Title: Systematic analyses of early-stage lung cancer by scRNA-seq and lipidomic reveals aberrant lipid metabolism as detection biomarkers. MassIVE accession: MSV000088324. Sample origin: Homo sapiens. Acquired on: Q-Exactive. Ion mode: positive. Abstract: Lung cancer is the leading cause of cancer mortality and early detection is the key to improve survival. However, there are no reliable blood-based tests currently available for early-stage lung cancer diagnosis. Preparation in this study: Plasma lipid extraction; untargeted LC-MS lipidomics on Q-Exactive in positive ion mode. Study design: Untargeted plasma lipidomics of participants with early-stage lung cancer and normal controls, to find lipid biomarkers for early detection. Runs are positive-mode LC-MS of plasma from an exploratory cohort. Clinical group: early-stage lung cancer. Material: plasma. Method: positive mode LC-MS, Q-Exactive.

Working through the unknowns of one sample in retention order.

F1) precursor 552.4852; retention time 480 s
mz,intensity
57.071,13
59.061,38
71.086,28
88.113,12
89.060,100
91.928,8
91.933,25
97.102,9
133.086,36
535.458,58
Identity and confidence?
Tentatively CCCCCCCCCCCCCCCCCCOCCOCCOCCOCCOCCOCCO or a related isomer (C30H62O7, [M+NH4]+). Class: Organooxygen compounds. (p = 0.63).
Annotated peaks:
535.458: C30H63O7+ (loss of NH3)
97.102: C7H13+
71.086: C5H11+
57.071: C4H9+
Chance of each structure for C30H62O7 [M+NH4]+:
CCCCCCCCCCCCCCCCCCOCCOCCOCCOCCOCCOCCO: 0.63
other: 0.37

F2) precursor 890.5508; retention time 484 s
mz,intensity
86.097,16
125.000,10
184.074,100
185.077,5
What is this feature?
Ion formula probably C47H82NNaO11P+. Another ion of the same compound would help confirm this. (p = 0.70).
Annotated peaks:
86.097: C5H12N+

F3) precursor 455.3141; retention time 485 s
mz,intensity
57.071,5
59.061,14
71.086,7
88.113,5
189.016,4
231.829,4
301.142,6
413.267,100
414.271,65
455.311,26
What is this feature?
Ion formula probably C27H44NaO4+. (p = 0.58).
Annotated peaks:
455.311: precursor
413.267: C24H38NaO4+ (loss of C3H6)
301.142: C16H22NaO4+ (loss of C11H22)
189.016: C8H6NaO4+
71.086: C5H11+
57.071: C4H9+
Chance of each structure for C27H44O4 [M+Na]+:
1-O-hexadecyl 2-O-propan-2-yl benzene-1,2-dicarboxylate, CCCCCCCCCCCCCCCCOC(=O)c1ccccc1C(=O)OC(C)C: 0.29
other: 0.71

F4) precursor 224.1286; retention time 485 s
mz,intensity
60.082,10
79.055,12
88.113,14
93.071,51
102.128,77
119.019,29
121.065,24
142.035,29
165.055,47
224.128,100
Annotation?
The ion is C12H18NO3+. (p = 1.00).
Annotated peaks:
224.128: precursor
165.055: C9H9O3+ (loss of C3H9N)
121.065: C8H9O+ (loss of C4H9NO2)
93.071: C7H9+ (loss of C5H9NO3)
88.113: C5H14N+ (loss of C7H4O3)
79.055: C6H7+ (loss of C6H11NO3)
60.082: C3H10N+ (loss of C9H8O3)

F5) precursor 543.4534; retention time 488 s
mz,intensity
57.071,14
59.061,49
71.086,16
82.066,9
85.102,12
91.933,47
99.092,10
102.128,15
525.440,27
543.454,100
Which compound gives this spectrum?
Low-mass fragments fit 102.128 C6H16N+, 99.092 C5H11N2+, 85.102 C6H13+, 82.066 C5H8N+, 71.086 C5H11+, 59.061 C2H7N2+, 57.071 C4H9+.

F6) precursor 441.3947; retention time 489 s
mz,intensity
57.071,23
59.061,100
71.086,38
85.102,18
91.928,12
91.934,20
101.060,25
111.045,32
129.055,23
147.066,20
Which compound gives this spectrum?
C27H53O4+; most likely C27H52O4 as [M+H]+. No structure assigned. Class: Fatty Acyls. (p = 0.88).
Annotated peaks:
147.066: C6H11O4+
129.055: C6H9O3+
111.045: C6H7O2+
101.060: C5H9O2+
85.102: C6H13+
71.086: C5H11+
57.071: C4H9+
Chance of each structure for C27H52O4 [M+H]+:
CCCCCCCCCCCCCOC(=O)CCCCC(=O)OCCCCCCCC (in silico): 0.14
other: 0.86

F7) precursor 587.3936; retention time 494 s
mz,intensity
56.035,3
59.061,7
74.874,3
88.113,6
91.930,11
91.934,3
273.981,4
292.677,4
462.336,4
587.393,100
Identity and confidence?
Ion formula probably C33H56NaO7+. Another ion of the same compound would help confirm this.

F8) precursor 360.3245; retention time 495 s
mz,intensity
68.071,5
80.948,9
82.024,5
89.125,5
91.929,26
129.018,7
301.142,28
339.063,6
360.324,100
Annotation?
The ion is C22H43NNaO+. Another ion of the same compound would help confirm this.
